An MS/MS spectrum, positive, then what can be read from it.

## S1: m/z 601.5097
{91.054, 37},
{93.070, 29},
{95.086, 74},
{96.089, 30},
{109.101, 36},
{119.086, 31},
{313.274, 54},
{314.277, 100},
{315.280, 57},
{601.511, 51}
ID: By mass alone: 119.086 C9H11+, 109.101 C8H13+, 95.086 C7H11+, 93.070 C7H9+, 91.054 C7H7+. No formula scored well. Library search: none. It comes off at 40.5 min.

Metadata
Sample origin: Mus musculus
MS platform: LTQ Orbitrap Velos Pro
Time: 1 days
Treatment: mock inoculation (PBS)
Method: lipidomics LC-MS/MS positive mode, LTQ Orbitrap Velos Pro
Material: lung
Project: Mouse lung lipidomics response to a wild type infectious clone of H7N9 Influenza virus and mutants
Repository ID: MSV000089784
